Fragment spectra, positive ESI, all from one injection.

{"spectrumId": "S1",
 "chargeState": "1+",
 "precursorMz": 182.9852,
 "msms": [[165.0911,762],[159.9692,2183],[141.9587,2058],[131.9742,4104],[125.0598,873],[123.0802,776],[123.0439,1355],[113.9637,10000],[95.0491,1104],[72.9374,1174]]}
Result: Likely iron adduct ion: FeC5H7N2O2+. A better scan would help confirm this. Estimated probability 0.92. It comes off at 2.3 min.

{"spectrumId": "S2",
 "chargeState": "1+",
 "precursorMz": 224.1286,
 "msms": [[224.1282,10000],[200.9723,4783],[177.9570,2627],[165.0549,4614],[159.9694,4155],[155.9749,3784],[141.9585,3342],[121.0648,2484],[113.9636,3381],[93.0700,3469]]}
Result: Tentative composition C12H18NO3+. A better scan would help confirm this. Some main peaks are unassigned, so the spectrum may be mixed. It comes off at 2.3 min.

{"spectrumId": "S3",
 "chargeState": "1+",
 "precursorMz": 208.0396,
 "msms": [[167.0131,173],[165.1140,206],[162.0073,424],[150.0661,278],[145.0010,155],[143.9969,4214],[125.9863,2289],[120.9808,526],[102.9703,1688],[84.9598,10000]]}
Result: Likely calcium adduct ion: CaC7H10N3O2+. Estimated probability 0.80. It comes off at 2.3 min.

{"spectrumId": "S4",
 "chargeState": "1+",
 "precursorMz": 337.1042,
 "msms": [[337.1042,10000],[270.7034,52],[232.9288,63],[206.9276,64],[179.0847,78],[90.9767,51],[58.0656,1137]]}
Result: Tentative composition C15H22KO6+. This ion alone may not settle the call. It comes off at 2.3 min.

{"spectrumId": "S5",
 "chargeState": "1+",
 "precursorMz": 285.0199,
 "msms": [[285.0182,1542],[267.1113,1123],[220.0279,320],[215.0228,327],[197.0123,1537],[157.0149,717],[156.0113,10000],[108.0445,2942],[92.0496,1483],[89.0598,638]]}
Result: Likely Sulfachloropyridazine, Nc1ccc(S(=O)(=O)Nc2ccc(Cl)nn2)cc1 (C10H9ClN4O2S, [M+H]+). Estimated probability 0.88. It comes off at 2.3 min.
Peaks: 285.0182 = C10H10ClN4O2S+ precursor | 156.0113 = C6H6NO2S+ | 108.0445 = C6H6NO+ | 92.0496 = C6H6N+
Possible structures for C10H9ClN4O2S [M+H]+ (probability): Sulfachloropyridazine, Nc1ccc(S(=O)(=O)Nc2ccc(Cl)nn2)cc1, p=0.88 | Sulfaclozine, Nc1ccc(S(=O)(=O)Nc2cncc(Cl)n2)cc1, p=0.04 | something else, p=0.08

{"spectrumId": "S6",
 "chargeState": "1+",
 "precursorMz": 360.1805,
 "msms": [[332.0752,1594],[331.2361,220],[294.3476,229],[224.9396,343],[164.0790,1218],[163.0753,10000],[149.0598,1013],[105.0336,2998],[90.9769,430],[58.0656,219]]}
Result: Tentatively Di(propylene glycol) dibenzoate, CC(COCC(C)OC(=O)c1ccccc1)OC(=O)c1ccccc1 (C20H22O5, [M+NH4]+). Likely class: Benzene and substituted derivatives. Estimated probability 0.61. It comes off at 2.4 min.
Peaks: 163.0753 = C10H11O2+ | 149.0598 = C9H9O2+ | 105.0336 = C7H5O+
Possible structures for C20H22O5 [M+NH4]+ (probability): Di(propylene glycol) dibenzoate, CC(COCC(C)OC(=O)c1ccccc1)OC(=O)c1ccccc1, p=0.61 | 2-(2-benzoyloxypropoxy)propyl benzoate, CC(COC(=O)c1ccccc1)OCC(C)OC(=O)c1ccccc1, p=0.14 | 2-(1-benzoyloxypropan-2-yloxy)propyl benzoate, CC(COC(=O)c1ccccc1)OC(C)COC(=O)c1ccccc1, p=0.06 | 3-(3-benzoyloxypropoxy)propyl benzoate, O=C(OCCCOCCCOC(=O)c1ccccc1)c1ccccc1, p=0.04 | something else, p=0.15

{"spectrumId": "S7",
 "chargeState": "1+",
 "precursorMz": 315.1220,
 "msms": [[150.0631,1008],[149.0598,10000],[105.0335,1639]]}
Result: Likely Diethylene glycol dibenzoate, O=C(OCCOCCOC(=O)c1ccccc1)c1ccccc1 (C18H18O5, [M+H]+). Estimated probability 0.84. It comes off at 2.4 min.
Peaks: 149.0598 = C9H9O2+ | 105.0335 = C7H5O+ benzoyl
Possible structures for C18H18O5 [M+H]+ (probability): Diethylene glycol dibenzoate, O=C(OCCOCCOC(=O)c1ccccc1)c1ccccc1, p=0.84 | something else, p=0.16

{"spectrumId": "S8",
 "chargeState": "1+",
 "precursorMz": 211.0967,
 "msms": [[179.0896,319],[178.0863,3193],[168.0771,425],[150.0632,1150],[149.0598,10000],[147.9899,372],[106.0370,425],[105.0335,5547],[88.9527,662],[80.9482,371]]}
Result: Tentatively 2-(2-Hydroxyethoxy)ethyl benzoate, O=C(OCCOCCO)c1ccccc1 (C11H14O4, [M+H]+). Estimated probability 0.60. It comes off at 2.4 min.
Peaks: 149.0598 = C9H9O2+ | 105.0335 = C7H5O+
Possible structures for C11H14O4 [M+H]+ (probability): 2-(2-Hydroxyethoxy)ethyl benzoate, O=C(OCCOCCO)c1ccccc1, p=0.60 | something else, p=0.40

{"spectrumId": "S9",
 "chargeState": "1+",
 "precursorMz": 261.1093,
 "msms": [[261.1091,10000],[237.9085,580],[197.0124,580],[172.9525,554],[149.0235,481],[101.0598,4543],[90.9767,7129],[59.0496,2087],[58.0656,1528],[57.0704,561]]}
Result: Composition C13H18NaO4+; not identified further. This ion alone may not settle the call. It comes off at 2.4 min.

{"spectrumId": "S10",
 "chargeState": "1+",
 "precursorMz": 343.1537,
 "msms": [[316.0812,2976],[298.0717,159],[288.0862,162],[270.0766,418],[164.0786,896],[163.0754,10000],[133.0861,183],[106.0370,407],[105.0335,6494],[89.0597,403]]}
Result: Tentatively Di(propylene glycol) dibenzoate, CC(COCC(C)OC(=O)c1ccccc1)OC(=O)c1ccccc1 (C20H22O5, [M+H]+). Likely class: Benzene and substituted derivatives. Estimated probability 0.60. It comes off at 2.5 min.
Peaks: 163.0754 = C10H11O2+ | 105.0335 = C7H5O+
Possible structures for C20H22O5 [M+H]+ (probability): Di(propylene glycol) dibenzoate, CC(COCC(C)OC(=O)c1ccccc1)OC(=O)c1ccccc1, p=0.60 | 2-(2-benzoyloxypropoxy)propyl benzoate, CC(COC(=O)c1ccccc1)OCC(C)OC(=O)c1ccccc1, p=0.11 | 3-(3-benzoyloxypropoxy)propyl benzoate, O=C(OCCCOCCCOC(=O)c1ccccc1)c1ccccc1, p=0.10 | 2-(1-benzoyloxypropan-2-yloxy)propyl benzoate, CC(COC(=O)c1ccccc1)OC(C)COC(=O)c1ccccc1, p=0.09 | something else, p=0.10

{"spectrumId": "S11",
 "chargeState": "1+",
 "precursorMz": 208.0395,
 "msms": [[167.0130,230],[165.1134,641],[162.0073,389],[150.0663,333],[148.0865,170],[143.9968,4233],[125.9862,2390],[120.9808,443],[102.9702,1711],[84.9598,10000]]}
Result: Likely calcium adduct ion: CaC7H10N3O2+. Estimated probability 0.80. It comes off at 2.5 min.

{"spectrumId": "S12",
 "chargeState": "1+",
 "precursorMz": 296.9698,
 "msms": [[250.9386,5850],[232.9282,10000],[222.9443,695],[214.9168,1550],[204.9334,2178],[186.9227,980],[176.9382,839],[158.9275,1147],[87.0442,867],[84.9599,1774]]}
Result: Reads as inorganic or metal-containing ion. Estimated probability 0.80. It comes off at 2.5 min.

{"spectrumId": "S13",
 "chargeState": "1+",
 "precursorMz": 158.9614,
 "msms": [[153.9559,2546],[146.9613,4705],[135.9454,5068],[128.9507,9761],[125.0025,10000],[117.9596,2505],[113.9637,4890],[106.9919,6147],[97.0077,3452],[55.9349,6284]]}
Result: Reads as inorganic or metal-containing ion. Estimated probability 0.80. It comes off at 2.5 min.

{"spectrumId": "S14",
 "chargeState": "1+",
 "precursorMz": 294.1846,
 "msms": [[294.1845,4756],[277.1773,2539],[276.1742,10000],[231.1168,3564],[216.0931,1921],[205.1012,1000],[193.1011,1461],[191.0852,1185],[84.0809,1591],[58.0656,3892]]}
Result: Likely E-10-Hydroxyamitriptyline, CN(C)CCC=C1c2ccccc2CC(O)c2ccccc21 (C20H23NO, [M+H]+). Estimated probability 0.73. It comes off at 2.5 min.
Peaks: 294.1845 = C20H24NO+ precursor | 276.1742 = C20H22N+ | 231.1168 = C18H15+ | 216.0931 = C17H12+• | 205.1012 = C16H13+ | 193.1011 = C15H13+ | 191.0852 = C15H11+ | 84.0809 = C5H10N+ | 58.0656 = C3H8N+ dimethyliminium
Possible structures for C20H23NO [M+H]+ (probability): E-10-Hydroxyamitriptyline, CN(C)CCC=C1c2ccccc2CC(O)c2ccccc21, p=0.73 | CN(C)CCCC1(O)c2ccccc2C=Cc2ccccc21, p=0.05 | something else, p=0.22

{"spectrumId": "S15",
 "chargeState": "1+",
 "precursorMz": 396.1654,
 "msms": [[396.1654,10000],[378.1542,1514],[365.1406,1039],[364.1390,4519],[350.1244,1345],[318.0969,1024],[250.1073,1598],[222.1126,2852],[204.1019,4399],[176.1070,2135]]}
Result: Tentative composition C19H26NO8+. This ion alone may not settle the call. Estimated probability 0.87. It comes off at 2.5 min.
Peaks: 396.1654 = C19H26NO8+ precursor | 378.1542 = C19H24NO7+ | 364.1390 = C18H22NO7+ | 350.1244 = C17H20NO7+ | 318.0969 = C16H16NO6+ | 250.1073 = C13H16NO4+ | 222.1126 = C12H16NO3+ | 204.1019 = C12H14NO2+ | 176.1070 = C11H14NO+

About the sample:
Organism: Homo sapiens
Mass spectrometer: Q Exactive
Extract: ethanol-water (9:1)
Method: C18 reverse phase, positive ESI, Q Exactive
Keywords: SEED, untargeted metabolomics, fecal
